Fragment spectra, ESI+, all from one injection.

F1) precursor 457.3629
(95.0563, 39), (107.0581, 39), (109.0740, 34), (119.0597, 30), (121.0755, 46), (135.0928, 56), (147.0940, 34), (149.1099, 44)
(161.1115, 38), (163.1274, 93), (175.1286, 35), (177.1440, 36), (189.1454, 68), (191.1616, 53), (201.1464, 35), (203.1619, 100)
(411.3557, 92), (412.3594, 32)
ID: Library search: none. No confident formula. Precursor loses CH2O2 to 411.3557. Observed at 4.9 min.

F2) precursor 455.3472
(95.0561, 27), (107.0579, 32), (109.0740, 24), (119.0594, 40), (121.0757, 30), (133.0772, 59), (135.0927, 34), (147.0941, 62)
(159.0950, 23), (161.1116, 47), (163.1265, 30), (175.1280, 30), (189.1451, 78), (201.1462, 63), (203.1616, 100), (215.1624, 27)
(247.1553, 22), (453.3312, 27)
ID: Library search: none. No confident formula. Low-mass fragments fit 121.0757 C7H9N2+. Observed at 5.1 min.

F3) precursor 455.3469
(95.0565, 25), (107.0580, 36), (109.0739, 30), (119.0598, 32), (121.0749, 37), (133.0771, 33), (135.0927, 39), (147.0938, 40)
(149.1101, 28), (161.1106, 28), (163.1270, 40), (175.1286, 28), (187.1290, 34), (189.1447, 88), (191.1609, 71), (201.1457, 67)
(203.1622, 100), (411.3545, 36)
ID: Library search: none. No confident formula. Observed at 4.8 min.

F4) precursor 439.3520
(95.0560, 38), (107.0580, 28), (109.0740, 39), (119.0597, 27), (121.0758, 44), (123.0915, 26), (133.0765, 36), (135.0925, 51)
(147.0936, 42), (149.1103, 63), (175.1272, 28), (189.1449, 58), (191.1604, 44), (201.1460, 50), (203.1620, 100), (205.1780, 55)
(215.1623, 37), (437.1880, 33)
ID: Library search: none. No confident formula. Low-mass fragments fit 123.0915 C7H11N2+, 121.0758 C7H9N2+. Observed at 4.7 min.

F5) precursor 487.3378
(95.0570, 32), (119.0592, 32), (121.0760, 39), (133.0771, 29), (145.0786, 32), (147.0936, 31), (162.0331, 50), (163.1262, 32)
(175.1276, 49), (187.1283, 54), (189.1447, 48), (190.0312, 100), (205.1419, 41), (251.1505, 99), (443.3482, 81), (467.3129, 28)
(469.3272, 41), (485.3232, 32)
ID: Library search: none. No confident formula. Precursor loses H2O to 469.3272. Low-mass fragments fit 121.0760 C7H9N2+. Observed at 5.0 min.

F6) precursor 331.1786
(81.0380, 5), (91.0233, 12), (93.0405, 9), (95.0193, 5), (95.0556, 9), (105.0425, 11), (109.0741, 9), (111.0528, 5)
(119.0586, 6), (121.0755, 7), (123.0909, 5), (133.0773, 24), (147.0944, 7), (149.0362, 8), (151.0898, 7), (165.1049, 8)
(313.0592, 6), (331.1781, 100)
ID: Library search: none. No confident formula. Observed at 4.7 min.

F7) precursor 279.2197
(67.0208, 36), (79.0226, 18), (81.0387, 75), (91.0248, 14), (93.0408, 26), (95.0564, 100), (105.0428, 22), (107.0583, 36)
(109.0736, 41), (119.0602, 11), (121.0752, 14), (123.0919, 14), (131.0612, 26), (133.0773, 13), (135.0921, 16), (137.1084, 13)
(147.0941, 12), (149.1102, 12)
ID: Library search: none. No confident formula. Low-mass fragments fit 135.0921 C8H11N2+, 123.0919 C7H11N2+, 119.0602 C7H7N2+. Observed at 5.0 min.

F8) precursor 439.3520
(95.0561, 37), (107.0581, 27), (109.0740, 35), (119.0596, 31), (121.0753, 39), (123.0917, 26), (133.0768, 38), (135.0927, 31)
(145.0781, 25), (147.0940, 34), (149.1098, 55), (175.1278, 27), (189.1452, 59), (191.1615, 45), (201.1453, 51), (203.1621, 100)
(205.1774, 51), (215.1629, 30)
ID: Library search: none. No confident formula. Low-mass fragments fit 123.0917 C7H11N2+. Observed at 4.8 min.

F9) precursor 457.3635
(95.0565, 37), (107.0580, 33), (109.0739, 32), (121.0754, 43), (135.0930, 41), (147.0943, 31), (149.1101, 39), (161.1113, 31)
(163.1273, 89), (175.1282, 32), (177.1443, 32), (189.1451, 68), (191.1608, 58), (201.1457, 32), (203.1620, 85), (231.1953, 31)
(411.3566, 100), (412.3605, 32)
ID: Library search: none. No confident formula. Precursor loses CH2O2 to 411.3566. Observed at 4.9 min.

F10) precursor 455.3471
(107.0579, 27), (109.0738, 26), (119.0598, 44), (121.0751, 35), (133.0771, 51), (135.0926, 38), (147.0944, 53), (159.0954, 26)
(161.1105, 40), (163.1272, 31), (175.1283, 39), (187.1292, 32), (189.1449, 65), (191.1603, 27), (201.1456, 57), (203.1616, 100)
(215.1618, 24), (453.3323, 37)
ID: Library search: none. No confident formula. Observed at 5.1 min.

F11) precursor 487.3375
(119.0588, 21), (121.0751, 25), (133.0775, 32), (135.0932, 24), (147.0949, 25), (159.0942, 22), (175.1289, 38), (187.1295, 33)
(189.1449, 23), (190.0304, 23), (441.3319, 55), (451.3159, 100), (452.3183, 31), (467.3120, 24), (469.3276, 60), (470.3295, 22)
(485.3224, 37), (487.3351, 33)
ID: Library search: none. Tentative formulas, best first: C25H47N2O7+ 0.39; C27H52O3PS+ 0.16. Precursor loses 2 H2O to 451.3159, CH2O2 to 441.3319. Observed at 4.8 min.

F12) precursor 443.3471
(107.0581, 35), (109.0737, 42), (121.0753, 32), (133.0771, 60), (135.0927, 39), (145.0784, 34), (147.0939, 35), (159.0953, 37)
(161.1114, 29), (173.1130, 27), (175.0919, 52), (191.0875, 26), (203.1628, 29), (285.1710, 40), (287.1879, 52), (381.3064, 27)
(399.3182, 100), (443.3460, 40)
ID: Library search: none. No confident formula. Observed at 4.8 min.

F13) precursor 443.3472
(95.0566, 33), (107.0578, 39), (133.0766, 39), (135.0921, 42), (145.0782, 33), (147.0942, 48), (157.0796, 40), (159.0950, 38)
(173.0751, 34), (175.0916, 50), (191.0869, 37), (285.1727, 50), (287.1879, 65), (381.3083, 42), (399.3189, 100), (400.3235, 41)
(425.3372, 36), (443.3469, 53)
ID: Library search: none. No confident formula. Low-mass fragments fit 135.0921 C8H11N2+. Observed at 4.8 min.

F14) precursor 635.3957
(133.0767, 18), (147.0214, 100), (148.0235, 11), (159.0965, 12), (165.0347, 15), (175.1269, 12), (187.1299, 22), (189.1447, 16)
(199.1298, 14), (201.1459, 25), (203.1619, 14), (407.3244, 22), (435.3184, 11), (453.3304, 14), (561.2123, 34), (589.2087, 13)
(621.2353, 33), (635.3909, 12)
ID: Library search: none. No confident formula. Observed at 5.1 min.

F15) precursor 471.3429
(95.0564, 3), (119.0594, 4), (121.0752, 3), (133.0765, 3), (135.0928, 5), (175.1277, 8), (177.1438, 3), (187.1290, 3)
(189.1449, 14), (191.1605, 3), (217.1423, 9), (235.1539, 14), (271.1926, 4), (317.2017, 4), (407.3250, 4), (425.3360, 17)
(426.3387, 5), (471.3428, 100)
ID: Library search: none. No confident formula. Precursor loses CH2O2 to 425.3360, CH2O2 + H2O to 407.3250. Observed at 5.1 min.

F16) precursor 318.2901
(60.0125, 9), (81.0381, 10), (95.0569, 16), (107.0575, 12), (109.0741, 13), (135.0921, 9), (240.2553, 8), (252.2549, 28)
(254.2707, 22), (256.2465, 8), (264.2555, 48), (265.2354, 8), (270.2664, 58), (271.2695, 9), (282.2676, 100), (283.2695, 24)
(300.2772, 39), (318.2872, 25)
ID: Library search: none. No confident formula. Precursor loses 2 H2O to 282.2676. Low-mass fragments fit 135.0921 C8H11N2+. Observed at 4.7 min.

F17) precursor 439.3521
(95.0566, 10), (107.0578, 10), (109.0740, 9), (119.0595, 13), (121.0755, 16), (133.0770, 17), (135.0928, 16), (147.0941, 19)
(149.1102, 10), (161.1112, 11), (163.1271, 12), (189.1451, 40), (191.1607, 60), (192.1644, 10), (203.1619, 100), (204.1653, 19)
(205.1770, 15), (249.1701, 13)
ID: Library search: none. No confident formula. Low-mass fragments fit 121.0755 C7H9N2+. Observed at 4.9 min.

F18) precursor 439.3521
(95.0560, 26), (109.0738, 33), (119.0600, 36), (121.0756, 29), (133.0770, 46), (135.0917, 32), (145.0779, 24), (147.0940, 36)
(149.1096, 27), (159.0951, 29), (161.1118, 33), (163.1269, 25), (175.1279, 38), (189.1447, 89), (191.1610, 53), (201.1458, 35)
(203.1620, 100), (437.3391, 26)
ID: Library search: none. No confident formula. Low-mass fragments fit 135.0917 C8H11N2+, 121.0756 C7H9N2+, 119.0600 C7H7N2+. Observed at 5.0 min.

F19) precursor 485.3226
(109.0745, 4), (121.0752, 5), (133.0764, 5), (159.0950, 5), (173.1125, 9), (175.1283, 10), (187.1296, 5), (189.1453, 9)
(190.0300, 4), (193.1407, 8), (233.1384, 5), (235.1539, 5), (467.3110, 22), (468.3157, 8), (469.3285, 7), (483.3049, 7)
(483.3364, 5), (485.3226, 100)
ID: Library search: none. No confident formula. Precursor loses H2O to 467.3110. Observed at 4.9 min.

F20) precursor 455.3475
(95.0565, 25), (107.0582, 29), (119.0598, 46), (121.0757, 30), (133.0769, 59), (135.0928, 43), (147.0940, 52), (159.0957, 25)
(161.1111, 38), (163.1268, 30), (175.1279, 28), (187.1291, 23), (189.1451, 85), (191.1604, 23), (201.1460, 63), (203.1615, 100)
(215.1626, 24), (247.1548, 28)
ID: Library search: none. No confident formula. Low-mass fragments fit 121.0757 C7H9N2+. Observed at 5.0 min.

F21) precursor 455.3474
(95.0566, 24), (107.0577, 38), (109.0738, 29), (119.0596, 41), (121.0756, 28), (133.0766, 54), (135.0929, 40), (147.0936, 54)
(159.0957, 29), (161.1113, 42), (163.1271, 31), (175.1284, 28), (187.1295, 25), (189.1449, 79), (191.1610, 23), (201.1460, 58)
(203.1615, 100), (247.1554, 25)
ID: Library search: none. No confident formula. Low-mass fragments fit 121.0756 C7H9N2+. Observed at 5.0 min.

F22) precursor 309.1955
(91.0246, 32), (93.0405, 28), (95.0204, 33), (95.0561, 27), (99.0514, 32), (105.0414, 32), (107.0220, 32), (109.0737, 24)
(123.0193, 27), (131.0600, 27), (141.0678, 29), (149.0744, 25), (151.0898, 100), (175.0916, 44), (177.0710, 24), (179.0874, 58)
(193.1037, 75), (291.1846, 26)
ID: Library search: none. No confident formula. Precursor loses H2O to 291.1846. Low-mass fragments fit 131.0600 C8H7N2+. Observed at 4.7 min.

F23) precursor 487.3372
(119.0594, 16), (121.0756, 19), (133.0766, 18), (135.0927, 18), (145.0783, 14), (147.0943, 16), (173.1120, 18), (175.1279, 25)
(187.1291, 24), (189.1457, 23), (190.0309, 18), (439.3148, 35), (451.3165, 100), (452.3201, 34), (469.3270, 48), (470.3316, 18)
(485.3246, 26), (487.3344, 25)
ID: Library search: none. No confident formula. Low-mass fragments fit 121.0756 C7H9N2+. Observed at 4.8 min.

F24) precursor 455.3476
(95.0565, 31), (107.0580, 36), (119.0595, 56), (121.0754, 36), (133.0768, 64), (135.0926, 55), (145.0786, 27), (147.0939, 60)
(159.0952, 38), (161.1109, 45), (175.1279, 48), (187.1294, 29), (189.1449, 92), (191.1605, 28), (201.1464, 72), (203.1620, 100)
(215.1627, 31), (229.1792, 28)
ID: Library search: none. No confident formula. Observed at 5.0 min.

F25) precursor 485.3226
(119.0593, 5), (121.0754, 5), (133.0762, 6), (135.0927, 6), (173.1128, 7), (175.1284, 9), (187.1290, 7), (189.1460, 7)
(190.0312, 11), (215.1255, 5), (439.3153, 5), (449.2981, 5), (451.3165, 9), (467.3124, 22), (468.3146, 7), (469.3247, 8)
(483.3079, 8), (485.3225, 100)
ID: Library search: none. No confident formula. Precursor loses CH2O2 to 439.3153. Observed at 4.7 min.

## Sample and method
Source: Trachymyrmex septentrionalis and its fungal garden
Acquired on: impact HD
Study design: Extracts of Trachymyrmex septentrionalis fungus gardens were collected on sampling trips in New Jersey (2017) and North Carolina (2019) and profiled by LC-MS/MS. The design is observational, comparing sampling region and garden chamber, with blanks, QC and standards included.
Run details: material: fungus garden; latitude and longitude as deposited: 34.92 N, 79.35 W; extract: dichloromethane:methanol 2:1; chamber: bottom
Study: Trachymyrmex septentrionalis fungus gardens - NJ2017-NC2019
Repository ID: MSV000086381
